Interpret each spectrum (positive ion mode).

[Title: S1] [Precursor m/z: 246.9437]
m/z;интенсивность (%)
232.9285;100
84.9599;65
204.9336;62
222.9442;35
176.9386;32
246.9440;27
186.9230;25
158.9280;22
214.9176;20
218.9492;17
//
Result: Likely inorganic or metal-containing ion. RT = 24.9 min

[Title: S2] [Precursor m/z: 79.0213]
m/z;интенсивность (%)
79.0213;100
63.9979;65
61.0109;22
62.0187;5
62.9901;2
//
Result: C2H6OS, seen as [M+H]+; assigned to Dimethyl sulfoxide, C[S+](C)[O-]. RT = 24.7 min.
Peaks: 61.0109 C2H5S+ (H2O lost); 79.0213 precursor
Chance of each structure for C2H6OS [M+H]+: Dimethyl sulfoxide, C[S+](C)[O-] (90%); something else (10%)

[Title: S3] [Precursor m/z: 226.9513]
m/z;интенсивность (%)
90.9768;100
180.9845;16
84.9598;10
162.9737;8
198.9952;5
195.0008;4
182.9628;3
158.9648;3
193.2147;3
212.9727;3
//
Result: Likely inorganic or metal-containing ion. RT = 24.8 min

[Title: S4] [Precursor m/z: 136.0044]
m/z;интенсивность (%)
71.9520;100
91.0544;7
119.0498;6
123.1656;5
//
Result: Likely inorganic or metal-containing ion. A better scan would help confirm this. RT = 24.7 min

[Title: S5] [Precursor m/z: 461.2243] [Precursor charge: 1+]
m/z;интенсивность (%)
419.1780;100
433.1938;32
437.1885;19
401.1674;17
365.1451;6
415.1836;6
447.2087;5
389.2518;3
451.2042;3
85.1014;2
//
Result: Neutral losses: C2H4 to 433.1938, C3H6 to 419.1780. Tentative formulas, best first: C19H33N4O9+ (76% of fragment height). RT = 24.8 min

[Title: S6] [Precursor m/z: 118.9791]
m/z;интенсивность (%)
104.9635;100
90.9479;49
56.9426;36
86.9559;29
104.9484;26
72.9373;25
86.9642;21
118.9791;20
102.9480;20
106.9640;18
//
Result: Likely inorganic or metal-containing ion. RT = 24.7 min

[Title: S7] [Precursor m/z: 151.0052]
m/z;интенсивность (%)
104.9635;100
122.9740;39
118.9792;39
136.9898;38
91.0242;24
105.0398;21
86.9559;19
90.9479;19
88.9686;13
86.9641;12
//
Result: Probably not a sample metabolite as such: iron adduct ion, FeC3H11O3+. RT = 24.7 min

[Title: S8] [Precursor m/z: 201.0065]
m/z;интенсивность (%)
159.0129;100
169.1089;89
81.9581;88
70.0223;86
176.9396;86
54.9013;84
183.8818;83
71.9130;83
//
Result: Likely inorganic or metal-containing ion. RT = 24.7 min

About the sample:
Acquired on: Q Exactive HF
Preparation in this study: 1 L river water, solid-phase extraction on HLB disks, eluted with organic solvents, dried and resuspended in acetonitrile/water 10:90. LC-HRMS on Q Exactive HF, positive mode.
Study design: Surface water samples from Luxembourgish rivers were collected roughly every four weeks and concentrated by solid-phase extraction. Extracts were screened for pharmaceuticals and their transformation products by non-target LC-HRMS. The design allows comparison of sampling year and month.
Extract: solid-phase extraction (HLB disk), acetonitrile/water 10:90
Material: river surface water
Setting: river, Luxembourg monitoring
Method: LC-HRMS Q Exactive HF, positive mode
Dataset: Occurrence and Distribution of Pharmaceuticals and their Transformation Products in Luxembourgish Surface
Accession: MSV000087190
